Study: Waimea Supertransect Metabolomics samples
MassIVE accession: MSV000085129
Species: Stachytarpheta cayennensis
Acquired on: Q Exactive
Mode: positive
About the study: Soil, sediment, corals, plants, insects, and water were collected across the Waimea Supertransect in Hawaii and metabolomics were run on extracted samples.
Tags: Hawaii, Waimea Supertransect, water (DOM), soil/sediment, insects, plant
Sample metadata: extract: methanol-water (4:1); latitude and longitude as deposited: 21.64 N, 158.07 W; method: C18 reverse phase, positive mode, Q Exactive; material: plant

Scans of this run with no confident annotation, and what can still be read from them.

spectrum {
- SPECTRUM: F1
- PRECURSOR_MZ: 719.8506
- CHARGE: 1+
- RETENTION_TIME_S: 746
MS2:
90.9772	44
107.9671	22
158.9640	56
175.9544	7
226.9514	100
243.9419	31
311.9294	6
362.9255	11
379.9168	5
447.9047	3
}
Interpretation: Likely salt cluster ion: C9H9NO21Na11+. (p = 0.83)

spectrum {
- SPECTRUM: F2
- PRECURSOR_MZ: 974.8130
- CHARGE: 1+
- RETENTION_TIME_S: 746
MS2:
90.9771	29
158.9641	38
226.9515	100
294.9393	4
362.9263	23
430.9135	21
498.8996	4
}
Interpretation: Likely salt cluster ion: C14H10O24F6Na13+. (p = 0.88)

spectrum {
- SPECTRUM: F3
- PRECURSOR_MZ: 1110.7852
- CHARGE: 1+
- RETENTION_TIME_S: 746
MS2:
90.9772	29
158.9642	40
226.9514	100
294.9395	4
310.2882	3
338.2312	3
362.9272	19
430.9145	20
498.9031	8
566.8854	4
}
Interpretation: Likely salt cluster ion: C16H12O28F6Na15+. (p = 0.89)

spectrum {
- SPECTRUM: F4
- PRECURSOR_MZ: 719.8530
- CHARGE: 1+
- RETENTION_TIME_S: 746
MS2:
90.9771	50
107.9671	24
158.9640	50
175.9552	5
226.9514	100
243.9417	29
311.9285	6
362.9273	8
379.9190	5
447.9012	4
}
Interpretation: Likely salt cluster ion: C9H9NO21Na11+. (p = 0.83)

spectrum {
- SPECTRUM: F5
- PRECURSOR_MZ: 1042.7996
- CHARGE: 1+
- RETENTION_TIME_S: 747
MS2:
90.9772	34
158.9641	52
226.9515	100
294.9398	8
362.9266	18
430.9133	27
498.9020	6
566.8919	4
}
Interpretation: Likely salt cluster ion: C15H11O26F6Na14+. (p = 0.90)

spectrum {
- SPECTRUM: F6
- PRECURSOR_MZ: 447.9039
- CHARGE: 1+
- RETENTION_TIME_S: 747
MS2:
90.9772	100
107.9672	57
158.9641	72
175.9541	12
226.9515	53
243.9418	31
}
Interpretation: Likely inorganic or metal-containing ion. (p = 0.80)

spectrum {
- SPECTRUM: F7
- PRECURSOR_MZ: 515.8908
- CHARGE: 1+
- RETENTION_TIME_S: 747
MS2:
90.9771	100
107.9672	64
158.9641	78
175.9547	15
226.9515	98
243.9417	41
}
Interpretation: Likely inorganic or metal-containing ion. (p = 0.80)

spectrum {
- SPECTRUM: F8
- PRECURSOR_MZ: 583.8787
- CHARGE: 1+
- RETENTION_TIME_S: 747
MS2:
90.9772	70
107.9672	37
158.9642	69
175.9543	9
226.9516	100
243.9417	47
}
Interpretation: Likely inorganic or metal-containing ion. (p = 0.80)

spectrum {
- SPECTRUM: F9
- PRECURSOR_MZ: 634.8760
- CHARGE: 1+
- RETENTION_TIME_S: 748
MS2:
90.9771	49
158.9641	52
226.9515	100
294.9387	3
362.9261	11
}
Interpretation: Likely inorganic or metal-containing ion. (p = 0.80)

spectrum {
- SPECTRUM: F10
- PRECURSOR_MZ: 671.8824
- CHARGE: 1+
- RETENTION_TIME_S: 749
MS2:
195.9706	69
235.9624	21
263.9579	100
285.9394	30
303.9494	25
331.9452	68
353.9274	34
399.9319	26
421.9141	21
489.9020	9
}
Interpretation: Likely inorganic or metal-containing ion. (p = 0.80)

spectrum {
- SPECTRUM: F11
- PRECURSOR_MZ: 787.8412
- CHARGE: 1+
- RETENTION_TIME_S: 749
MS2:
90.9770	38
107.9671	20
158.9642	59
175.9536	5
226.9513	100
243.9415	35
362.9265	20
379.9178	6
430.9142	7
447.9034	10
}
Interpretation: Likely salt cluster ion: C10H10NO23Na12+. (p = 0.82)

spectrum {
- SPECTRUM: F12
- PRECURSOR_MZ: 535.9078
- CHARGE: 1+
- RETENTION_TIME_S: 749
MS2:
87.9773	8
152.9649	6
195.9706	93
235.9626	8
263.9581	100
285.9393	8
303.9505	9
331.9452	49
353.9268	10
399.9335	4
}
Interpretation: Likely inorganic or metal-containing ion. (p = 0.80)

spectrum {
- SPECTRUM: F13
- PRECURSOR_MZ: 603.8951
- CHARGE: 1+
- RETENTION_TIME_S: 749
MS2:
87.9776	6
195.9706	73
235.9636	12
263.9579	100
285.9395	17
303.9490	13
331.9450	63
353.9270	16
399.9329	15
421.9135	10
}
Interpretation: Likely inorganic or metal-containing ion. (p = 0.80)

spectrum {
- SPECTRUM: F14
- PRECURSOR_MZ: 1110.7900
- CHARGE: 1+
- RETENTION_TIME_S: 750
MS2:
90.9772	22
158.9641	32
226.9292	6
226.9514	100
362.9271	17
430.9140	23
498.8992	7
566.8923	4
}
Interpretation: Likely salt cluster ion: C16H12O28F6Na15+. (p = 0.89)

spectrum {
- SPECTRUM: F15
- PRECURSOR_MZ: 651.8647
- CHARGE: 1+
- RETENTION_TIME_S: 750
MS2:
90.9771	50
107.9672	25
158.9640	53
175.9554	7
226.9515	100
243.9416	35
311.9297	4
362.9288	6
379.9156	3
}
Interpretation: Likely inorganic or metal-containing ion. (p = 0.80)

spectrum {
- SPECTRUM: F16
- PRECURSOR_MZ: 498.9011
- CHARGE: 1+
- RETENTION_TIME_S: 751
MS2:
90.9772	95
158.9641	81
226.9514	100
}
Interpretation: Likely salt cluster ion: C7H3O10F6Na6+. (p = 0.96)

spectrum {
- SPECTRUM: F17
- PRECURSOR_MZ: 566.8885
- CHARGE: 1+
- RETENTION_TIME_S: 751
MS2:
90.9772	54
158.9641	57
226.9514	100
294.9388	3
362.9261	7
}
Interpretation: Likely inorganic or metal-containing ion. (p = 0.80)

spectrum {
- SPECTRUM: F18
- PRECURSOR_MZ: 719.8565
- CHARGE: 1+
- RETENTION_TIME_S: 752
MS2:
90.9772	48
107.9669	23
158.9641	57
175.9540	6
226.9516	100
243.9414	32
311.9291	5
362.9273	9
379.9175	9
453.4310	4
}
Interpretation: Likely salt cluster ion: C9H9NO21Na11+. This scan alone may not settle the call. (p = 0.80)

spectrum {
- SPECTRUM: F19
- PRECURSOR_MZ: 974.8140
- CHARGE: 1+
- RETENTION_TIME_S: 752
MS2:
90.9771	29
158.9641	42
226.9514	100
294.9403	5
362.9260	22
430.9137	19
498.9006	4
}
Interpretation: Likely salt cluster ion: C14H10O24F6Na13+. (p = 0.88)

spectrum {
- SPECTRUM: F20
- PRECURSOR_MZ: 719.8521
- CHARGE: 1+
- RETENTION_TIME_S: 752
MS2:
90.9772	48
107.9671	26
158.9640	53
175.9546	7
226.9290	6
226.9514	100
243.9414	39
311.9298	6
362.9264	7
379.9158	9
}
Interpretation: Likely salt cluster ion: C9H9NO21Na11+. (p = 0.83)

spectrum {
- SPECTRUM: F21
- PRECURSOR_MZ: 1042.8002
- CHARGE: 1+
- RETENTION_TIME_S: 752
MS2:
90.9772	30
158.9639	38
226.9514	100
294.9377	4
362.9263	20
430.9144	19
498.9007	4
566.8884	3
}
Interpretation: Likely salt cluster ion: C15H11O26F6Na14+. (p = 0.90)

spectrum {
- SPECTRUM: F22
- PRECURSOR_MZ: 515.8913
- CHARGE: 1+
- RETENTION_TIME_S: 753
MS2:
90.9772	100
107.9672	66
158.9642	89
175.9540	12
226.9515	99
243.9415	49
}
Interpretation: Likely inorganic or metal-containing ion. (p = 0.80)

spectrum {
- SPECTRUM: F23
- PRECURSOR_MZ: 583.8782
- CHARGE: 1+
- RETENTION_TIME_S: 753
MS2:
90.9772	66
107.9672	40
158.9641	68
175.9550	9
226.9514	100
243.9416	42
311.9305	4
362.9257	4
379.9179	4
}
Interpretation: Likely inorganic or metal-containing ion. (p = 0.80)

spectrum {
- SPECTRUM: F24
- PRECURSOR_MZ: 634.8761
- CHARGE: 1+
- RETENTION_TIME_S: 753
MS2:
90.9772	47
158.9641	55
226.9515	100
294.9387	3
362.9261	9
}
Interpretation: Likely inorganic or metal-containing ion. (p = 0.80)

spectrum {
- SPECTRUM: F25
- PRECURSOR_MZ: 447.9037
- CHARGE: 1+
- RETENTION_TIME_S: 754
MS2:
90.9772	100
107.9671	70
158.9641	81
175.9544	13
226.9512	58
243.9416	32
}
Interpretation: Likely inorganic or metal-containing ion. (p = 0.80)

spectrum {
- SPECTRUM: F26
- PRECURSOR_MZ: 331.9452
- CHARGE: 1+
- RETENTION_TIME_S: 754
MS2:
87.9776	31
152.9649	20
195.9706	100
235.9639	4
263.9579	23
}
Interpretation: Likely inorganic or metal-containing ion. (p = 0.80)

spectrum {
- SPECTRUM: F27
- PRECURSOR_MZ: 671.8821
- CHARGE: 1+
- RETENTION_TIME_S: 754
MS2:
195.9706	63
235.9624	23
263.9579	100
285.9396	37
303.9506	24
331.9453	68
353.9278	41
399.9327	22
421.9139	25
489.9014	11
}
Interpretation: Likely inorganic or metal-containing ion. (p = 0.80)

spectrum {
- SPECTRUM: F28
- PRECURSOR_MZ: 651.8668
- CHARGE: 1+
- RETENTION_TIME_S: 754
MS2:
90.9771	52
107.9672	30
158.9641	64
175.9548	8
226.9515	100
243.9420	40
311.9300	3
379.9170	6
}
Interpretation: Likely inorganic or metal-containing ion. (p = 0.80)

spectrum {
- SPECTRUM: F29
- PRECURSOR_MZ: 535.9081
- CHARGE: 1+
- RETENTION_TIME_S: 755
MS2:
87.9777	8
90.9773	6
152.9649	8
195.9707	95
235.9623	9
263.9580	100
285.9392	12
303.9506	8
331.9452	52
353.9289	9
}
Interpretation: Likely inorganic or metal-containing ion. (p = 0.80)

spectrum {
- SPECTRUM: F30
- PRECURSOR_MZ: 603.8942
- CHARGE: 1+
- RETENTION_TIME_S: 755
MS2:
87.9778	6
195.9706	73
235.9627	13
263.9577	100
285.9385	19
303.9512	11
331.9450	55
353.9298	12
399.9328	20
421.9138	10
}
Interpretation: Likely inorganic or metal-containing ion. (p = 0.80)

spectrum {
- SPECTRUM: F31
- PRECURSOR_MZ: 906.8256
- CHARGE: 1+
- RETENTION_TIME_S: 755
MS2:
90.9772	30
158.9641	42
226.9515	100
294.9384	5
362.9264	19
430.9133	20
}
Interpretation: Likely salt cluster ion: C13H13O26Na14+. This scan alone may not settle the call. (p = 0.88)

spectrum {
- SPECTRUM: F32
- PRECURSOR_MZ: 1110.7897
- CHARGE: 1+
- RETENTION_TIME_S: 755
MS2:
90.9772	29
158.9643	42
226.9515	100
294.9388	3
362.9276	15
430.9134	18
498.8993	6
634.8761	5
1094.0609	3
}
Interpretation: Likely salt cluster ion: C16H12O28F6Na15+. (p = 0.89)

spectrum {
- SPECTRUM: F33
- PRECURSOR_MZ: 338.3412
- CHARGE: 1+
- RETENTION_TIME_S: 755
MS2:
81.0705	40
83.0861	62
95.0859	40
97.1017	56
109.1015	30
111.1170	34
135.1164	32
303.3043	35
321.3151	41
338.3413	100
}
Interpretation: Ion C22H44NO+, likely [M+H]+ of C22H43NO; structure open. Class: Fatty Acyls. (p = 0.96).
Peaks:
- 338.3413: C22H44NO+ precursor
- 321.3151: C22H41O+ (NH3 lost)
- 303.3043: C22H39+ (H2O + NH3 lost)
- 135.1164: C10H15+
- 111.1170: C8H15+
- 109.1015: C8H13+
- 97.1017: C7H13+
- 95.0859: C7H11+
- 83.0861: C6H11+
- 81.0705: C6H9+

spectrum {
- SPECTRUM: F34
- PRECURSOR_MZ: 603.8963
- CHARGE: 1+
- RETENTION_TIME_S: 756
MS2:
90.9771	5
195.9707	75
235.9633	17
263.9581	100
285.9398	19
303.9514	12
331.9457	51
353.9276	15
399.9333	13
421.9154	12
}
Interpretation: Likely inorganic or metal-containing ion. (p = 0.80)
